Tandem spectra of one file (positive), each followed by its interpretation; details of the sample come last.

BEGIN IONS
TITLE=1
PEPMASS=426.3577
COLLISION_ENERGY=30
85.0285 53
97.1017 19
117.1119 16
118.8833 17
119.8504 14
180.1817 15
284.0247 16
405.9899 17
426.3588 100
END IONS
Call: Main product ions: 97.1017 C7H13+, 85.0285 C4H5O2+. Ion formula probably C25H48NO4+. RT 3.3 min.

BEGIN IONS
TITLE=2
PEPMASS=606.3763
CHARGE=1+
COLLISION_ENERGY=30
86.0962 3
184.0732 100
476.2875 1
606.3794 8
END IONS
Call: Ion formula probably C30H57NO9P+. Class: Glycerophospholipids. RT 3.3 min.

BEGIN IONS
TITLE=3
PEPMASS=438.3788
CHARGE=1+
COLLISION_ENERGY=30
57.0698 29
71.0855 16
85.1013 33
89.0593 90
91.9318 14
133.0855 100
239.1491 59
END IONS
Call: Fragments: 239.1491 C10H23O6+, 85.1013 C6H13+, 71.0855 C5H11+, 57.0698 C4H9+. Likely formula C23H48O6 ([M+NH4]+, ion C23H52NO6+). RT 3.3 min.
Chance of each structure for C23H48O6 [M+NH4]+: 2-[2-[2-[2-(2-tridecoxyethoxy)ethoxy]ethoxy]ethoxy]ethanol, CCCCCCCCCCCCCOCCOCCOCCOCCOCCO (13%); CCCCCCCCCCCC(C)OCCOCCOCCOCCOCCO (in silico) (8%); CCCCCCCC(CCCCC)OCCOCCOCCOCCOCCO (3%); not listed (76%)

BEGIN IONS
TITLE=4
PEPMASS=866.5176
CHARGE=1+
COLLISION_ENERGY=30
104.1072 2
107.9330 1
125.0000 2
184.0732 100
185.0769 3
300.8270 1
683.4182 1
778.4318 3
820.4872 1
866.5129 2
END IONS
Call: Ion formula probably C46H77NO12P+. RT 3.3 min.
Chance of each structure for C46H76NO12P [M+H]+: CCC=CCC(O)C=CC=CC=CC=CC(O)C(O)CCCC(=O)OCC(COP(=O)([O-])OCC[N+](C)(C)C)OC(=O)CCCCCCCCc1oc(CCC)c(C)c1C (22%); CCC=CCC(O)C=CC=CC=CC=CC(O)C(O)CCCC(=O)OC(COC(=O)CCCCCCCCc1oc(CCC)c(C)c1C)COP(=O)([O-])OCC[N+](C)(C)C (20%); not listed (58%)

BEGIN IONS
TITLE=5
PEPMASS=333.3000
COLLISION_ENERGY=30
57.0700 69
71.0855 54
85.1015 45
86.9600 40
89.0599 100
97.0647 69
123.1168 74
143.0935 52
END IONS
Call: Main product ions: 123.1168 C9H15+, 97.0647 C6H9O+, 85.1015 C6H13+, 71.0855 C5H11+, 57.0700 C4H9+. Likely formula C19H40O4 ([M+H]+, ion C19H41O4+). The spectrum may be mixed. RT 3.3 min.
Chance of each structure for C19H40O4 [M+H]+: 2-[2-(2-tridecoxyethoxy)ethoxy]ethanol, CCCCCCCCCCCCCOCCOCCOCCO (48%); not listed (52%)

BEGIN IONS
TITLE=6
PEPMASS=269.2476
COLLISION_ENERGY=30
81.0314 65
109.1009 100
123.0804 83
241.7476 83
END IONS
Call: Ion formula probably C17H33O2+. A better scan would help confirm this. The spectrum may be mixed. RT 3.3 min.

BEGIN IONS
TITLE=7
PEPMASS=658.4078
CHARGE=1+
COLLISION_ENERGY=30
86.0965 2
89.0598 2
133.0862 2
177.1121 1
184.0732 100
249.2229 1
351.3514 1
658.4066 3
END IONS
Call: Tentatively the lipid PS O-28:4 (C34H60NO9P, [M+H]+). RT 3.3 min.

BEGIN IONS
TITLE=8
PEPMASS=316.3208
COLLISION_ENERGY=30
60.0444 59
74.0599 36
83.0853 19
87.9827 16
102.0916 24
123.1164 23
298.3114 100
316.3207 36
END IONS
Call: Peaks explained: 123.1164 C9H15+, 102.0916 C5H12NO+, 74.0599 C3H8NO+, 60.0444 C2H6NO+. Likely formula C19H41NO2 ([M+H]+, ion C19H42NO2+). The spectrum may be mixed. RT 3.3 min.

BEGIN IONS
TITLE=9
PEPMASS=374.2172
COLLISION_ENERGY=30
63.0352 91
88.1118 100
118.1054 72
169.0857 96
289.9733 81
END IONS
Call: Ion formula probably C18H32NO7+. A better scan would help confirm this. Much of the strong signal is not assigned to this ion. The spectrum may be mixed. RT 3.3 min.

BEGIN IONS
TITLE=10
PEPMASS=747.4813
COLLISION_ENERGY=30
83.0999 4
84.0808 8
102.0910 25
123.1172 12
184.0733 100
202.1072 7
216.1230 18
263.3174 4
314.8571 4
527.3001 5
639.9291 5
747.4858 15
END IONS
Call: Fragments with one fitting formula: 102.0910 C5H12NO+, 84.0808 C5H10N+. The spectrum may be mixed. RT 3.3 min.

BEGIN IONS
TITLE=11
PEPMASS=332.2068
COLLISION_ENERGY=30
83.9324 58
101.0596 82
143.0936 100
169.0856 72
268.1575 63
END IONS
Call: Ion formula probably C16H30NO6+. A better scan would help confirm this. The spectrum may be mixed. RT 3.3 min.

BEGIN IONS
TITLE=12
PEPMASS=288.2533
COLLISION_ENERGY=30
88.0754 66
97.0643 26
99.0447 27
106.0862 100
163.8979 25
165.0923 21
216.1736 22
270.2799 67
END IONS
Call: Likely formula C16H33NO3 ([M+H]+, ion C16H34NO3+). A better scan would help confirm this. The spectrum may be mixed. RT 3.3 min.
Chance of each structure for C16H33NO3 [M+H]+: Lauryl diethanolamide, CCCCCCCCCCCC(=O)N(CCO)CCO (29%); not listed (71%)

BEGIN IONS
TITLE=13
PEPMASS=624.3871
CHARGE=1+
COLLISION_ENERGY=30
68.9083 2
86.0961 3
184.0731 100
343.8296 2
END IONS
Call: Likely the lipid PC 22:1;O2 (C30H59NO10P, [M]+). RT 3.3 min.

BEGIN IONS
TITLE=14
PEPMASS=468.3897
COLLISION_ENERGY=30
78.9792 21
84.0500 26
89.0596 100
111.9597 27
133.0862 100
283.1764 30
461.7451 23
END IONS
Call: Likely formula C24H50O7 ([M+NH4]+, ion C24H54NO7+). A better scan would help confirm this. The spectrum may be mixed. RT 3.3 min.
Chance of each structure for C24H50O7 [M+NH4]+: Hexaethylene glycol monododecyl ether, CCCCCCCCCCCCOCCOCCOCCOCCOCCOCCO (42%); not listed (58%)

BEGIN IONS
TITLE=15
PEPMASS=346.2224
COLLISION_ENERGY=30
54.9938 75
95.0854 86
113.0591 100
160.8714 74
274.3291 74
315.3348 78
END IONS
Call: Ion formula C17H32NO6+; adduct and structure open. A better scan would help confirm this. Much of the strong signal is not assigned to this ion. RT 3.3 min.

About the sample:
Source: Caenorhabditis elegans
Mass spectrometer: Thermo Orbitrap ID-X Tribrid
Sample: material: whole worms (day 1 adults); time: day 1 adult; medium: NGM plates with OP50, 51 mM NaCl; method: positive mode lipidomics, C18; genotype: wild type; sample source: C.Elegans tissue
Dataset: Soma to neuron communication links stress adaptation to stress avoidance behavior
